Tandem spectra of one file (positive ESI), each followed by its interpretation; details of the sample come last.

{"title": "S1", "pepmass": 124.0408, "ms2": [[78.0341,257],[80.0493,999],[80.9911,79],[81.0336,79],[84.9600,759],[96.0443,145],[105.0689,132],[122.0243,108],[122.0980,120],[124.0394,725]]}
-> Likely formula C6H5NO2 ([M+H]+, ion C6H6NO2+). Confidence 0.87. It comes off at 16.2 min.
Annotated peaks: 78.0341: C5H4N+ (CH2O2 lost); 80.0493: C5H6N+ (CO2 lost); 81.0336: C5H5O+ (HNCO lost); 96.0443: C5H6NO+ (CO lost); 124.0394: C6H6NO2+ precursor

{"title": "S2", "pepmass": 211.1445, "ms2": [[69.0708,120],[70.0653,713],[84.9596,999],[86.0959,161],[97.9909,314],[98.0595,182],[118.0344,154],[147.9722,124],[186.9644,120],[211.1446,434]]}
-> Best ion formula, uncertain: C11H19N2O2+. It comes off at 16.2 min.

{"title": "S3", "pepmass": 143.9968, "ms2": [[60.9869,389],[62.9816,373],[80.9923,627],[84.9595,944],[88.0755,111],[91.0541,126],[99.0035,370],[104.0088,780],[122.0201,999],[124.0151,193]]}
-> No confident formula. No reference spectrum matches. It comes off at 16.3 min.

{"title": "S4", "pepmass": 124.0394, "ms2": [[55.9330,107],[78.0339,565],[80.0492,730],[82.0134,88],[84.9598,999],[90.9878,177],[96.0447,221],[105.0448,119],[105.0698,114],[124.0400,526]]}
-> Likely formula C6H5NO2 ([M+H]+, ion C6H6NO2+). Confidence 0.89. It comes off at 16.4 min.
Annotated peaks: 78.0339: C5H4N+ (CH2O2 lost); 80.0492: C5H6N+ (CO2 lost); 96.0447: C5H6NO+ (CO lost); 124.0400: C6H6NO2+ precursor

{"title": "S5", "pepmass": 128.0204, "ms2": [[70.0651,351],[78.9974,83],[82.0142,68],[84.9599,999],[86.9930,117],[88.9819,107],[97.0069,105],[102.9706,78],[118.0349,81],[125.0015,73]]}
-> No confident formula. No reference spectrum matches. It comes off at 16.5 min.

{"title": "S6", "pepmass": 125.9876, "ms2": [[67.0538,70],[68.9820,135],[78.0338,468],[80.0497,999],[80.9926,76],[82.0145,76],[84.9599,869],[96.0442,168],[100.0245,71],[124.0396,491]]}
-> No confident formula. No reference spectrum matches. It comes off at 16.5 min.

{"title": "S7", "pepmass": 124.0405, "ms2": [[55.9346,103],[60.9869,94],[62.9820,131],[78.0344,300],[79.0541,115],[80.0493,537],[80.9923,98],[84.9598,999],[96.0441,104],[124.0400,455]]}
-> Likely formula C6H5NO2 ([M+H]+, ion C6H6NO2+). It comes off at 16.8 min.

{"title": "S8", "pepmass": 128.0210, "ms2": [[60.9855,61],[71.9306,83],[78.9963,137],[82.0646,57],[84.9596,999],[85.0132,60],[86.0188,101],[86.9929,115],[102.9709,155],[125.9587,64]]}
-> No confident formula. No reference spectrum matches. It comes off at 17.3 min.

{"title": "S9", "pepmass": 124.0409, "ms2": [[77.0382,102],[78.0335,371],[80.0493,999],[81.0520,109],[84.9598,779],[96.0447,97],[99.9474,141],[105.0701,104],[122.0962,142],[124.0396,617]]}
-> Likely formula C6H5NO2 ([M+H]+, ion C6H6NO2+). It comes off at 17.5 min.

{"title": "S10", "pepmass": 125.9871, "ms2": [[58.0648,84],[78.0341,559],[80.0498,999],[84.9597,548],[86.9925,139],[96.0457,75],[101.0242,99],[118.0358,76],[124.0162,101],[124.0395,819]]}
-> No confident formula. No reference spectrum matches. It comes off at 17.6 min.

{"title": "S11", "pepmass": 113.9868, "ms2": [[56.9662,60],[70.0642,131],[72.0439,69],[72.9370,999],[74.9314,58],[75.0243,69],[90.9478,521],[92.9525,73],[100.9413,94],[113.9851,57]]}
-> Reads as inorganic or metal-containing ion. Confidence 0.80. It comes off at 17.7 min.

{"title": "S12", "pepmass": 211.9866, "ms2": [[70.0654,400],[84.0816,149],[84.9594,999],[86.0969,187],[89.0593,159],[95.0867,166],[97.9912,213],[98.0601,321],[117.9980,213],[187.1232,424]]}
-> No confident formula. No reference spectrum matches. It comes off at 17.8 min.

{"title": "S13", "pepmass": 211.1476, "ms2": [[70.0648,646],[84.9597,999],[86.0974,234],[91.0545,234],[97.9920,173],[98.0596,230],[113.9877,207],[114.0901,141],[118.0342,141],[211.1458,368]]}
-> Low-mass fragments fit 91.0545 C7H7+. Often a marker: 91.0545 (benzyl or tropylium); isomers are possible. No confident formula. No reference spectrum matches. It comes off at 17.8 min.

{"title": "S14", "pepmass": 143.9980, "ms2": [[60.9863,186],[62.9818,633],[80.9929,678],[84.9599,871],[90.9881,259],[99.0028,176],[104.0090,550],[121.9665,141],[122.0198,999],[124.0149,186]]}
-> No confident formula. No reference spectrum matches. It comes off at 17.9 min.

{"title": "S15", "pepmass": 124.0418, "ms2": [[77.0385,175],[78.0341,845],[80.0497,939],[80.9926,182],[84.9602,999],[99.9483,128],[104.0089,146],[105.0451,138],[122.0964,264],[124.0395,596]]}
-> No confident formula. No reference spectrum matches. It comes off at 18.0 min.

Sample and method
Mass spectrometer: maXis
Run details: run type: blank
Dataset: Dataset Creation from GNPS Molcular Networking - Pseudomonas, streptomycetes, and Nocardia spp.
Tags: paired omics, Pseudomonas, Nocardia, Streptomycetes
